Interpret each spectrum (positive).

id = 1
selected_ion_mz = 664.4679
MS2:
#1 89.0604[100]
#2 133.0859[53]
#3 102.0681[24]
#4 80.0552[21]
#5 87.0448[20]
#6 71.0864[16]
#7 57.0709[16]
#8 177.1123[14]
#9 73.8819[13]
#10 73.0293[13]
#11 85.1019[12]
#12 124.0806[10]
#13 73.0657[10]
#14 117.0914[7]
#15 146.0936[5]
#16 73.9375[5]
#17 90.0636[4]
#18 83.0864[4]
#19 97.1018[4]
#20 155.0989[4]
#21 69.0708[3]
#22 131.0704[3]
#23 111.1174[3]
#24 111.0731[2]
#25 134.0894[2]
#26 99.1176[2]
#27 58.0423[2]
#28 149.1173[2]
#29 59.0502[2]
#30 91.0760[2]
Low-mass fragments fit 117.0914 C6H13O2+, 89.0604 C4H9O2+, 87.0448 C4H7O2+, 85.1019 C6H13+, 73.0657 C4H9O+, 73.0293 C3H5O2+, 71.0864 C5H11+. Often a marker: 89.0604 (polyethylene glycol unit); isomers are possible. It comes off at 11.7 min.

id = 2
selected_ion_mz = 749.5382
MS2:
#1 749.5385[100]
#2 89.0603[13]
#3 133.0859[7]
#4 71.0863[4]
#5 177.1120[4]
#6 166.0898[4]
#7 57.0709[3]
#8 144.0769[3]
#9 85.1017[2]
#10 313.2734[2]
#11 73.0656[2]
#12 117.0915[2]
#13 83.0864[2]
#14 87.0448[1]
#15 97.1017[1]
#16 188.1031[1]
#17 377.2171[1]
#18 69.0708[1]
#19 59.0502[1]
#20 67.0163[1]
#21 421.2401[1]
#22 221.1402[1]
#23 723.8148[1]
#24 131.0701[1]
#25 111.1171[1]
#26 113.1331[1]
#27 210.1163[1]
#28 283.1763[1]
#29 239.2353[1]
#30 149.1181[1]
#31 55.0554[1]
Tentative composition C38H78NaO12+. Confidence 0.62. It comes off at 11.7 min.
Fragment ions: 55.0554 C4H7+; 57.0709 C4H9+; 59.0502 C3H7O+; 67.0163 C2H4NaO+; 69.0708 C5H9+; 71.0863 C5H11+; 73.0656 C4H9O+; 83.0864 C6H11+; 85.1017 C6H13+; 87.0448 C4H7O2+; 89.0603 C4H9O2+; 97.1017 C7H13+; 111.1171 C8H15+; 113.1331 C8H17+; 117.0915 C6H13O2+; 131.0701 C6H11O3+; 133.0859 C6H13O3+; 149.1181 C7H17O3+; 221.1402 C10H21O5+; 283.1763 C12H27O7+; 377.2171 C16H34NaO8+; 749.5385 precursor
Structure candidates for C38H78O12 [M+Na]+, most likely first: CCCCCCCCCCCCCCCCOCCOCCOCCOCCOCCOCCOCCOCCOCCOCCOCCO 45%; not listed 55%

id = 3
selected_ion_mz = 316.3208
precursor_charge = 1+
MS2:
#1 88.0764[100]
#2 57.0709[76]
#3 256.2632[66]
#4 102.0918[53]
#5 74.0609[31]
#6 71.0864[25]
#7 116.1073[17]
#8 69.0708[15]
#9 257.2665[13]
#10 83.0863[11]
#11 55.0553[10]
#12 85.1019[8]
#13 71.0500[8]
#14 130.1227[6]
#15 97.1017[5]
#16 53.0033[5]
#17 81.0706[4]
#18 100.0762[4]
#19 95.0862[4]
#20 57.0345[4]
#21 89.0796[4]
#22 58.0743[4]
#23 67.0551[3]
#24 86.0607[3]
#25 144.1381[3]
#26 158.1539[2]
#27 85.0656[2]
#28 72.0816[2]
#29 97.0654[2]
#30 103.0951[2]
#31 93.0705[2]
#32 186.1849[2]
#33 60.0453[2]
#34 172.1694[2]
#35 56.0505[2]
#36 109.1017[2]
Tentative composition C19H42NO2+. Confidence 0.89. It comes off at 11.8 min.
Fragment ions: 55.0553 C4H7+; 57.0345 C3H5O+; 57.0709 C4H9+; 69.0708 C5H9+; 71.0500 C4H7O+; 71.0864 C5H11+; 81.0706 C6H9+; 83.0863 C6H11+; 85.1019 C6H13+; 95.0862 C7H11+; 97.1017 C7H13+

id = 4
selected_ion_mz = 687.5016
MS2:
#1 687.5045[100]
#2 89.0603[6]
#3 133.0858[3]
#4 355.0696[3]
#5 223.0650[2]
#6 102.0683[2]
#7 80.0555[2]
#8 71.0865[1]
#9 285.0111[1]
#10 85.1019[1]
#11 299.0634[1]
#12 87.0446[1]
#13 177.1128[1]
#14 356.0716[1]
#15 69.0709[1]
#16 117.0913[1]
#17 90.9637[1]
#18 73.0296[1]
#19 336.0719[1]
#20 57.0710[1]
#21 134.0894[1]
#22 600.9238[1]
Low-mass fragments fit 117.0913 C6H13O2+, 89.0603 C4H9O2+, 87.0446 C4H7O2+, 85.1019 C6H13+, 71.0865 C5H11+. Often a marker: 89.0603 (polyethylene glycol unit); isomers are possible. It comes off at 12.0 min.

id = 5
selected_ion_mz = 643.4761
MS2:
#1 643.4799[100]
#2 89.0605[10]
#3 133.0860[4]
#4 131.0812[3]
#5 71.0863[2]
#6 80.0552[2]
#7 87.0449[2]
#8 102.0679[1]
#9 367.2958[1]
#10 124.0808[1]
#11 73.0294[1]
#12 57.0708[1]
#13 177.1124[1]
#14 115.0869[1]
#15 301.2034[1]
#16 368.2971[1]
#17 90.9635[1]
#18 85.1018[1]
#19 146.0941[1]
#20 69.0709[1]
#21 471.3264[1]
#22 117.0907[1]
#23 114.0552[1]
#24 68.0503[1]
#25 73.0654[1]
Low-mass fragments fit 115.0869 C5H11N2O+, 114.0552 C5H8NO2+, 89.0605 C4H9O2+, 87.0449 C4H7O2+, 85.1018 C6H13+, 73.0654 C4H9O+, 71.0863 C5H11+, 68.0503 C4H6N+. Often a marker: 89.0605 (polyethylene glycol unit); isomers are possible. It comes off at 12.0 min.

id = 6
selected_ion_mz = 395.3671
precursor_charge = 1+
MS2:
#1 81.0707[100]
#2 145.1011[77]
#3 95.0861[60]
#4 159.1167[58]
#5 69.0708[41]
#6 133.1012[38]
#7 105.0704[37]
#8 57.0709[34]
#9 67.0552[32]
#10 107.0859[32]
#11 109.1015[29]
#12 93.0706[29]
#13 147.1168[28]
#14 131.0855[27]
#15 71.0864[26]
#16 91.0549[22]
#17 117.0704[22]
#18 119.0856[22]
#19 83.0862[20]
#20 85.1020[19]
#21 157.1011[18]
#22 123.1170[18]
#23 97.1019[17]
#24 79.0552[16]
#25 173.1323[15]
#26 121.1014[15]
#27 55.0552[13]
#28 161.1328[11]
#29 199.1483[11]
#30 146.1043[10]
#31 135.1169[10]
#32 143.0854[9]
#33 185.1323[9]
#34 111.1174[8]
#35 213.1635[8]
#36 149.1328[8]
Likely formula C29H50O2 ([M+H-2H2O]+, ion C29H47+). Class: Steroids and steroid derivatives. Confidence 0.86. It comes off at 12.1 min.
Fragment ions: 55.0552 C4H7+; 57.0709 C4H9+; 67.0552 C5H7+; 69.0708 C5H9+; 71.0864 C5H11+; 79.0552 C6H7+; 81.0707 C6H9+; 83.0862 C6H11+; 85.1020 C6H13+; 91.0549 C7H7+; 93.0706 C7H9+; 95.0861 C7H11+; 97.1019 C7H13+; 105.0704 C8H9+; 107.0859 C8H11+; 109.1015 C8H13+; 111.1174 C8H15+; 117.0704 C9H9+; 119.0856 C9H11+; 121.1014 C9H13+; 123.1170 C9H15+; 131.0855 C10H11+; 133.1012 C10H13+; 135.1169 C10H15+; 143.0854 C11H11+; 145.1011 C11H13+; 147.1168 C11H15+; 149.1328 C11H17+; 161.1328 C12H17+

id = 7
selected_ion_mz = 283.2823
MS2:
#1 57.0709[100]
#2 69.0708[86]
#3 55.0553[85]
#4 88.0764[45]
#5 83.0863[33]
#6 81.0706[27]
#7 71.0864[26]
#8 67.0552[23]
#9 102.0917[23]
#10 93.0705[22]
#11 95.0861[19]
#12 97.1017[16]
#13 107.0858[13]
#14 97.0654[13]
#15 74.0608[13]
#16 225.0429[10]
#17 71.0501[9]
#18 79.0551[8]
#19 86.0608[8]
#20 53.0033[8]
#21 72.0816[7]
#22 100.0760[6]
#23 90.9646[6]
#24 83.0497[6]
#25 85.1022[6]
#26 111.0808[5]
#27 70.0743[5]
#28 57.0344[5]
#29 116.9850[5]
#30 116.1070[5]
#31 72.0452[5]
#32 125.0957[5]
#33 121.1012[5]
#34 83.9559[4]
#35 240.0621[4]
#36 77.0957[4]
Low-mass fragments fit 83.0863 C6H11+, 83.0497 C5H7O+, 81.0706 C6H9+, 79.0551 C6H7+, 74.0608 C3H8NO+, 72.0816 C4H10N+, 71.0864 C5H11+, 71.0501 C4H7O+, 69.0708 C5H9+. It comes off at 12.3 min.

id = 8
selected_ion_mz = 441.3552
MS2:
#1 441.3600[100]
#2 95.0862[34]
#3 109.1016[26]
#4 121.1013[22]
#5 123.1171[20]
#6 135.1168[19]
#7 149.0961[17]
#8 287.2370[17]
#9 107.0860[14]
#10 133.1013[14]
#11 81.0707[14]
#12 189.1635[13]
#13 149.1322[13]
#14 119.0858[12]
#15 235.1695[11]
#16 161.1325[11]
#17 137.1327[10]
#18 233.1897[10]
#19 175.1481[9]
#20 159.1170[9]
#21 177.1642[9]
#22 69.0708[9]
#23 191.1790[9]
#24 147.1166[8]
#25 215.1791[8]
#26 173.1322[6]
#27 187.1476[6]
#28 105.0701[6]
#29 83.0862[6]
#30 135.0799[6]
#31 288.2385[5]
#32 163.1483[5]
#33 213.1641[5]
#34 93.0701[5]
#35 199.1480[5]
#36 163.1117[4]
Low-mass fragments fit 123.1171 C9H15+, 119.0858 C9H11+, 109.1016 C8H13+, 107.0860 C8H11+, 105.0701 C8H9+, 95.0862 C7H11+, 93.0701 C7H9+, 83.0862 C6H11+, 81.0707 C6H9+, 69.0708 C5H9+. It comes off at 12.3 min.

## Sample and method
Species: Desmonostoc muscorum
MS platform: Q Exactive Focus
Preparation in this study: SPE fractionation with n-hexane, ethyl acetate and methanol; analysed on a Q Exactive Focus.
Method: Q Exactive Focus
Strain: LEGE 12446
Material: cyanobacterial biomass extract
Project: Desmonostoc muscorum LEGE 12446
Keywords: Cyanobacteria, Natural Products
